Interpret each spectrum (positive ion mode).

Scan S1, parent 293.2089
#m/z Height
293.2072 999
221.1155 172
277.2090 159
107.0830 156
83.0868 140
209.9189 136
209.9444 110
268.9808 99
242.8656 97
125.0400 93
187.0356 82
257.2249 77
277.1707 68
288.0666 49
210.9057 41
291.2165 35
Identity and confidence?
Tentative composition C16H30NaO3+. Another ion of the same compound would help confirm this. Elutes at 5.9 min.

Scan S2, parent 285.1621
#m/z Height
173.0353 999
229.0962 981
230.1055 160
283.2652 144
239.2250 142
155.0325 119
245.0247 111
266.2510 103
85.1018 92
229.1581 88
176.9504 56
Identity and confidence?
Tentative composition C15H26O3P+. A better scan would help confirm this. Some main peaks are unassigned, so the spectrum may be mixed. Elutes at 5.9 min.

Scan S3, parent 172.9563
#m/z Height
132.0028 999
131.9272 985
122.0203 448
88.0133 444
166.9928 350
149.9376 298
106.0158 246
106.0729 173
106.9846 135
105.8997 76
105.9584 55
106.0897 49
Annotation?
Likely inorganic or metal-containing ion. A better scan would help confirm this. Elutes at 5.9 min.

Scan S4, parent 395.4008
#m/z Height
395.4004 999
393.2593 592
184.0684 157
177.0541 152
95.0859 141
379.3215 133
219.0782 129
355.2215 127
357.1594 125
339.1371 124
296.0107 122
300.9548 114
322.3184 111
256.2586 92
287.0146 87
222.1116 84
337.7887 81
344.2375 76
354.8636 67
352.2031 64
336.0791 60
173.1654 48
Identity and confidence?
Composition C25H51N2O+; not identified further. A better scan would help confirm this. Some main peaks are unassigned, so the spectrum may be mixed. Elutes at 5.9 min.

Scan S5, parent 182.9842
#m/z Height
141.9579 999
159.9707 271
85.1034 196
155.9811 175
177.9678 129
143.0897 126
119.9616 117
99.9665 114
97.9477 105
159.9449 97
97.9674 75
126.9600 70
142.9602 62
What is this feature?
Likely inorganic or metal-containing ion. A better scan would help confirm this. Elutes at 6.0 min.

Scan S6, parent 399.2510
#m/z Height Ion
299.1627 999 C12H28O6P+
399.2498 832 C18H40O7P+ precursor
199.0733 648 C6H16O5P+
300.1617 126
225.0867 71
379.9113 71
101.0963 70 C6H13O+
135.0520 53
300.2159 53
358.0271 50
131.0447 50
343.2173 48
110.0691 48
151.1139 48
83.0829 47
240.1064 45
121.1017 42 C9H13+
323.1129 42
299.3406 40
216.1043 39
93.0668 39
381.3082 38
Identity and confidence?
Likely Tri(butoxyethyl)phosphate, CCCCOCCOP(=O)(OCCOCCCC)OCCOCCCC or a close isomer (C18H39O7P, [M+H]+). Elutes at 6.1 min.
Possible structures for C18H39O7P [M+H]+ (probability): Tri(butoxyethyl)phosphate, CCCCOCCOP(=O)(OCCOCCCC)OCCOCCCC (0.56); tris[1-(2-methylpropoxy)ethyl] phosphate, CC(C)COC(C)OP(=O)(OC(C)OCC(C)C)OC(C)OCC(C)C (0.08); none of these (0.36)

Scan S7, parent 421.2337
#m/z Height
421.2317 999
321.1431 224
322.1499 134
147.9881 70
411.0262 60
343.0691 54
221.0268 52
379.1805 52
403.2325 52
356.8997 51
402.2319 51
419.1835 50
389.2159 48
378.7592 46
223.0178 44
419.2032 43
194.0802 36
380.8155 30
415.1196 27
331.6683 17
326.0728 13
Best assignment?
[M+Na]+ of C18H39O7P, probably Tri(butoxyethyl)phosphate, CCCCOCCOP(=O)(OCCOCCCC)OCCOCCCC. Elutes at 6.1 min.

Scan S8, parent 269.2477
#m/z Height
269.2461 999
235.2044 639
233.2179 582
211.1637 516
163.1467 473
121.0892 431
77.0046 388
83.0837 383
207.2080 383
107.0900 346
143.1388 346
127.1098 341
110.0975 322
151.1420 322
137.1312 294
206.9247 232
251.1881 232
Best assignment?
Tentative composition C17H33O2+. Some main peaks are unassigned, so the spectrum may be mixed. Elutes at 6.1 min.

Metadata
Species: Homo sapiens
Instrument: maXis
Extract: methanol-water (4:1)
Dentition stage: Mixed
Material: saliva
Method: C18 reverse phase, ESI positive, maXis
Clinical group: severe dental caries
Title: Children Saliva
Accession: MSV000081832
